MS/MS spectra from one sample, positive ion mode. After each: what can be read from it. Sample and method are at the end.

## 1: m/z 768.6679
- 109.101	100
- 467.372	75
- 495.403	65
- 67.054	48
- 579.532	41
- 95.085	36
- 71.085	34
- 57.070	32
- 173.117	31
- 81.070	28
Best ion formula, uncertain: C46H90NO7+. RT = 10.8 min.
Fragment ions: 579.532 = C37H71O4+; 495.403 = C30H55O5+; 467.372 = C28H51O5+; 173.117 = C9H17O3+; 109.101 = C8H13+; 95.085 = C7H11+; 81.070 = C6H9+; 71.085 = C5H11+; 67.054 = C5H7+; 57.070 = C4H9+

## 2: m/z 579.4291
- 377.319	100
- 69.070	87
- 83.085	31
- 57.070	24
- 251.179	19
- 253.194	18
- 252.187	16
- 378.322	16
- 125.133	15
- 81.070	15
Fragments with one fitting formula: 125.133 C9H17+, 83.085 C6H11+, 81.070 C6H9+, 69.070 C5H9+, 57.070 C4H9+. No confident formula. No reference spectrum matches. RT = 10.8 min

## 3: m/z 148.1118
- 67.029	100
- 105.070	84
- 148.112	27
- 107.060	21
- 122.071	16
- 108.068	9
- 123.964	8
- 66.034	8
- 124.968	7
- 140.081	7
Best ion formula, uncertain: C10H14N+. Possibly formed in the source. RT = 11.5 min

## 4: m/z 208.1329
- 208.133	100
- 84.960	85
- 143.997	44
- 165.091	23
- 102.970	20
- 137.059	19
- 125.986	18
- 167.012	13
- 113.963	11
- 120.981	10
Best ion formula, uncertain: C12H18NO2+. Some main peaks are unassigned, so the spectrum may be mixed. RT = 12.4 min

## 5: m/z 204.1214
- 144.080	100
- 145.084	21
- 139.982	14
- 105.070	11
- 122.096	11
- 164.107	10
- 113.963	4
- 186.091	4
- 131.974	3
No confident formula. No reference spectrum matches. RT = 12.4 min

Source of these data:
Species: Alternaria
Mass spectrometer: Q Exactive
Method: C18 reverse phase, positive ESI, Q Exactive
Material: fungal culture extract
Time: 3 weeks
Extract: ethyl acetate
Data set: Chemical and Genetic Fungal Diversity
Keywords: LCMS, ALTERNARIA
